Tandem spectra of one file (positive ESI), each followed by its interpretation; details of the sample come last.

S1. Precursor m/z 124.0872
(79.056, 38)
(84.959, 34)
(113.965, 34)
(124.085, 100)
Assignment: Tentative composition C6H10N3+. It comes off at 7.4 min.

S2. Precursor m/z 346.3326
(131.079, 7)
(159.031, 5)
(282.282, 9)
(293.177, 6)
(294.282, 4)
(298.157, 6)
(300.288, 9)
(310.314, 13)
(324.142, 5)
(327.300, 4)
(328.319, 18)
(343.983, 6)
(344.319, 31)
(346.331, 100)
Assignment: Tentative composition C20H44NO3+. It comes off at 7.4 min.

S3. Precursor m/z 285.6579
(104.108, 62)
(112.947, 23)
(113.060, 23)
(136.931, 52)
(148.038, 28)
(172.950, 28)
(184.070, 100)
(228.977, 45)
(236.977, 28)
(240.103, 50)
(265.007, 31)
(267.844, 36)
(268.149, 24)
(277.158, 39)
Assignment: Unknown. It comes off at 7.5 min.

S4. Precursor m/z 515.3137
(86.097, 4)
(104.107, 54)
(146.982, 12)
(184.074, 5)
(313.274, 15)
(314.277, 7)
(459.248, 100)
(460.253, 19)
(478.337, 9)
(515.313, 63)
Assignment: Mass differences fit C4H8 to 459.248. Small ions: 104.107 C5H14NO+. Commonly read as 104.107 (choline), though other structures fit. It comes off at 7.5 min.

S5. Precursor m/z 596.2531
(126.024, 27)
(208.066, 20)
(227.146, 26) C13H23OS+
(229.160, 24)
(241.161, 21)
(337.255, 69)
(462.268, 100)
(463.275, 23) C23H43O7S+
(478.251, 22) C22H40NO8S+
(480.276, 47)
(481.286, 19) C23H45O8S+
(498.286, 38) C26H44NO6S+ loss of H2O4S
(499.285, 31) C26H43O9+ loss of H3NOS2
(594.333, 21)
Assignment: Tentative composition C26H46NO10S2+. Class: Steroids and steroid derivatives. (p = 0.58). It comes off at 7.8 min.
Ranked candidates for C26H45NO10S2 [M+H]+: 3-Sulfocholyltaurine, CC(CCC(=O)NCCS(=O)(=O)O)C1CCC2C3C(O)CC4CC(OS(=O)(=O)O)CCC4(C)C3CC(O)C12C, p=0.21; CC(CCC(=O)NCCS(=O)(=O)O)C1CCC2C3C(OS(=O)(=O)O)CC4CC(O)CCC4(C)C3CC(O)C12C, p=0.06; CC(CCC(=O)NCCS(=O)(=O)O)C1CCC2C3C(OS(=O)(=O)O)C(O)C4CC(O)CCC4(C)C3CCC12C, p=0.04; something else, p=0.69

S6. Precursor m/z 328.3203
(149.135, 4)
(292.300, 6) C20H38N+ loss of 2 H2O
(310.311, 100) C20H40NO+ loss of H2O
(311.310, 18)
(328.318, 11) C20H42NO2+ precursor
Assignment: C20H42NO2+; most likely C20H41NO2 as [M+H]+. No structure assigned. (p = 0.83). It comes off at 7.8 min.

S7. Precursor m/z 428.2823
(81.073, 10)
(149.030, 11)
(165.095, 13) C7H17O2S+
(166.054, 100) C5H12NO3S+
(167.062, 10)
(195.029, 14)
(225.088, 10)
(339.335, 13)
(351.166, 10)
(364.282, 72) C22H38NO3+ loss of CH4OS
(365.280, 19)
(410.270, 10) C23H40NO3S+ loss of H2O
(426.350, 18)
(428.281, 82) C23H42NO4S+ precursor
Assignment: C23H42NO4S+; most likely C23H41NO4S as [M+H]+. No structure assigned. (p = 0.75). It comes off at 7.8 min.

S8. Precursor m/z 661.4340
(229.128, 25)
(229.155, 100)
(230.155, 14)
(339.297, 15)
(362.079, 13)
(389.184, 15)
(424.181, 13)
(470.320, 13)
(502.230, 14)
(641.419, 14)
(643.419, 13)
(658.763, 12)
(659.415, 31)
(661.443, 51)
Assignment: Mass differences fit H2O to 643.419. It comes off at 8.0 min.

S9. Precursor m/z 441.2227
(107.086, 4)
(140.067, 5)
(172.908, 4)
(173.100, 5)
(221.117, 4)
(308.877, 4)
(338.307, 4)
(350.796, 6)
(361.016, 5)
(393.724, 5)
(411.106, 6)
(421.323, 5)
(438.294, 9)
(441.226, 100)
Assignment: Tentative composition C24H34NaO6+. This scan alone may not settle the call. It comes off at 8.0 min.

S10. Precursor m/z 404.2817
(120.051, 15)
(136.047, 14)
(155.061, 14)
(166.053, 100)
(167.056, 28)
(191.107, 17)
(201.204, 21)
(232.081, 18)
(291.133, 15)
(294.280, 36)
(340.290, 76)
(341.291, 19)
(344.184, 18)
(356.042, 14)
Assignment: Mass differences fit C8H13NO5 to 201.204. It comes off at 8.1 min.

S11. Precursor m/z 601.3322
(155.010, 15) C3H8O5P+
(261.034, 5)
(341.305, 100) C21H41O3+
(342.309, 26)
(565.314, 5) C27H50O10P+ loss of 2 H2O
(583.322, 31) C27H52O11P+ loss of H2O
(584.327, 5)
(598.379, 4)
Assignment: Likely the lipid LPI 18:0 (C27H53O12P, [M+H]+). (p = 0.76). It comes off at 8.3 min.

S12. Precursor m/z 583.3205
(83.087, 13) C6H11+
(109.100, 15) C8H13+
(111.025, 13)
(155.011, 58)
(267.286, 17)
(335.080, 12)
(341.305, 100) C21H41O3+
(342.306, 36)
(411.310, 17) C24H43O5+
(421.275, 14)
(429.309, 18) C24H46O4P+
(518.290, 13)
(565.320, 15)
(580.382, 14)
Assignment: Likely the lipid LPI 18:0 (C27H53O12P, [M+H-H2O]+). This scan alone may not settle the call. (p = 0.74). It comes off at 8.3 min.

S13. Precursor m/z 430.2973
(75.025, 18) C3H7S+
(121.104, 12)
(149.028, 32) C5H9O3S+
(166.025, 12)
(166.053, 100) C5H12NO3S+
(285.171, 14)
(299.676, 18)
(323.221, 12) C19H31O4+
(329.126, 15)
(335.204, 14) C20H31O2S+ loss of C3H13NO2
(359.246, 13)
(366.302, 89) C22H40NO3+ loss of CH4OS
(408.707, 12)
(430.300, 94) C23H44NO4S+ precursor
Assignment: C23H44NO4S+; most likely C23H43NO4S as [M+H]+. No structure assigned. Class: Carboxylic acids and derivatives. This scan alone may not settle the call. (p = 0.91). It comes off at 8.4 min.

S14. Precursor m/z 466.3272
(142.029, 5)
(155.009, 6) C3H8O5P+
(283.172, 3)
(294.315, 52) C20H40N+
(295.322, 8)
(312.327, 13) C20H42NO+
(314.239, 3)
(392.290, 8) C20H43NO4P+ loss of C3H6O2
(423.283, 3) C21H44O6P+ loss of C2H5N
(448.316, 10) C23H47NO5P+ loss of H2O
(450.342, 5)
(463.298, 5)
(464.306, 3)
(466.328, 100) C23H49NO6P+ precursor
Assignment: Tentatively the lipid LPE O-18:1 (C23H48NO6P, [M+H]+). (p = 0.58). It comes off at 8.5 min.

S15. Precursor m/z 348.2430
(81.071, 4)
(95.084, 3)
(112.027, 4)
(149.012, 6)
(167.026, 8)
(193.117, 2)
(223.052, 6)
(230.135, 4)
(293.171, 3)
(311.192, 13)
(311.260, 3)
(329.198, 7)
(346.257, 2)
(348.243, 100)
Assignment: Small ions: 81.071 C6H9+. It comes off at 8.8 min.

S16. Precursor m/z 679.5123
(230.135, 6)
(311.193, 8)
(329.197, 6) C17H29O6+
(348.245, 42)
(348.745, 15)
(349.244, 6)
(351.249, 100)
(352.256, 18)
(512.371, 24)
(512.878, 19)
(513.379, 10)
Assignment: Tentative composition C38H72NaO8+. Another ion of the same compound would help confirm this. (p = 0.81). It comes off at 8.8 min.

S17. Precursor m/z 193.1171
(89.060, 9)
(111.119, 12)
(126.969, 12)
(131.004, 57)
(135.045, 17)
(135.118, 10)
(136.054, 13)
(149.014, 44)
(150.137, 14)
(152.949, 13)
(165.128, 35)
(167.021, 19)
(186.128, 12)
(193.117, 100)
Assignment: Small ions: 89.060 C4H9O2+. Commonly read as 89.060 (polyethylene glycol unit), though other structures fit. It comes off at 8.8 min.

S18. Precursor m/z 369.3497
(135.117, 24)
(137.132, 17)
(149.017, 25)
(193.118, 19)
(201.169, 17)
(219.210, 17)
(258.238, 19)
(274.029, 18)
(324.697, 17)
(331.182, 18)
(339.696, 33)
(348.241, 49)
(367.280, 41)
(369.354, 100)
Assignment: Tentative composition C27H45+. This scan alone may not settle the call. Some main peaks are unassigned, so the spectrum may be mixed. It comes off at 8.8 min.

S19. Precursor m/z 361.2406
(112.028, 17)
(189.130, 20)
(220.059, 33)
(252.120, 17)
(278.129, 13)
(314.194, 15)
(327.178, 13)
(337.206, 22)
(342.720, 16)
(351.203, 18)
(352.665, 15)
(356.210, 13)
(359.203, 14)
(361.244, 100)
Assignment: Unassigned. It comes off at 8.9 min.

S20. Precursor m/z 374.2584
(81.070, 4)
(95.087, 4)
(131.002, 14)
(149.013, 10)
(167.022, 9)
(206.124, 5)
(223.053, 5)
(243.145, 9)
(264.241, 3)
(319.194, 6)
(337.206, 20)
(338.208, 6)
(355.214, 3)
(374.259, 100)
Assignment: Small ions: 95.087 C7H11+, 81.070 C6H9+. It comes off at 9.0 min.

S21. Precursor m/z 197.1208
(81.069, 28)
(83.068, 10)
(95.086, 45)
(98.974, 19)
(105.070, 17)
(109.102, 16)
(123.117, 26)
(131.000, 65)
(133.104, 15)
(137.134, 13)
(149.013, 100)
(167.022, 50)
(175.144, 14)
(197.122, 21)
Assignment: Mass differences fit CH2O2 + H2O to 133.104. It comes off at 9.0 min.

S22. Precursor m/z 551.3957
(123.116, 5) C9H15+
(131.002, 10)
(149.013, 12)
(197.120, 14)
(206.128, 5)
(223.047, 5)
(264.237, 5)
(319.192, 6)
(337.204, 27)
(337.273, 5)
(338.209, 5)
(374.258, 100)
(374.760, 54)
(375.258, 16)
Assignment: Tentative composition C31H56N2O4P+. Another ion of the same compound would help confirm this. (p = 0.51). It comes off at 9.0 min.

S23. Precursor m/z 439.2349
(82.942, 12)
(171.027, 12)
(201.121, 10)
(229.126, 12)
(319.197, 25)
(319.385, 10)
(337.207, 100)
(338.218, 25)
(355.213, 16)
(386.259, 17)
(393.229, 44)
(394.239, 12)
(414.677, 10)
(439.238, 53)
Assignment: Mass differences fit CH2O2 to 393.229. It comes off at 9.2 min.

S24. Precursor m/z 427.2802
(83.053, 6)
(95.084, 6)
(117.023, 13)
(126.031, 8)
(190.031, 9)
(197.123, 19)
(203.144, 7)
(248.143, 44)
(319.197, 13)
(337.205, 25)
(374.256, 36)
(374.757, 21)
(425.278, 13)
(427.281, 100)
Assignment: Composition C25H40NaO4+; not identified further. Another ion of the same compound would help confirm this. It comes off at 9.3 min.

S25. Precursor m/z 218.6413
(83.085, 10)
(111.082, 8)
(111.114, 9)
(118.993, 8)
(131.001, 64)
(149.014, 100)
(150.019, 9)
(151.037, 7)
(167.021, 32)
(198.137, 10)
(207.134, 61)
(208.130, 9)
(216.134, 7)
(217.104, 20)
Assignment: Unknown. It comes off at 9.6 min.

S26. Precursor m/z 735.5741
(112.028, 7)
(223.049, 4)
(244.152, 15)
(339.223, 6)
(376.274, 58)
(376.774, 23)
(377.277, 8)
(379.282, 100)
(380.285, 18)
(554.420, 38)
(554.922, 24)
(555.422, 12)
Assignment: Tentative composition C42H80NaO8+. This scan alone may not settle the call. (p = 0.77). It comes off at 9.7 min.

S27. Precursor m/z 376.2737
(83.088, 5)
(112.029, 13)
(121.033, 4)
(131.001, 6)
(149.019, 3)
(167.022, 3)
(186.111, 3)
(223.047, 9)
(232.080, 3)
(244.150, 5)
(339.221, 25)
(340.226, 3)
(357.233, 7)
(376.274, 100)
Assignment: Unassigned. It comes off at 9.7 min.

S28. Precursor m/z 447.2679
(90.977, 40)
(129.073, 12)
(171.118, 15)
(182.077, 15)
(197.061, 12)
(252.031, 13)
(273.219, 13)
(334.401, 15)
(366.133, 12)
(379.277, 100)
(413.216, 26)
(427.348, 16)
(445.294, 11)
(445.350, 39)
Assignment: Tentative composition C24H40NaO6+. Another ion of the same compound would help confirm this. Some main peaks are unassigned, so the spectrum may be mixed. It comes off at 10.0 min.

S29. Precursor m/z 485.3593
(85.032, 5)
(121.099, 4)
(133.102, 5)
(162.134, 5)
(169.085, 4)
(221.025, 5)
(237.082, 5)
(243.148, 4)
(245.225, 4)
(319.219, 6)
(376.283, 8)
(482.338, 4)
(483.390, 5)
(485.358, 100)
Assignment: Tentative composition C31H49O4+. This scan alone may not settle the call. It comes off at 10.1 min.

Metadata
Source: Mus musculus
MS platform: maXis
Study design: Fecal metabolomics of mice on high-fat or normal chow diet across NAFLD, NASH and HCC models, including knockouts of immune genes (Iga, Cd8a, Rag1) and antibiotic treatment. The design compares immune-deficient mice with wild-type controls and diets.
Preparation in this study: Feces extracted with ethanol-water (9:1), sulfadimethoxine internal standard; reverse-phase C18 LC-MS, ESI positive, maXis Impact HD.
Strain: C57Bl/6
Antibiotics: ampicillin, vancomycin, neomycin, metronidazole
Treatment: high-fat diet
Extract: ethanol-water (9:1)
Method: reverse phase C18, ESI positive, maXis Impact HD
Time: 6 months
Material: feces
Health: NASH, obesity, ABX
Data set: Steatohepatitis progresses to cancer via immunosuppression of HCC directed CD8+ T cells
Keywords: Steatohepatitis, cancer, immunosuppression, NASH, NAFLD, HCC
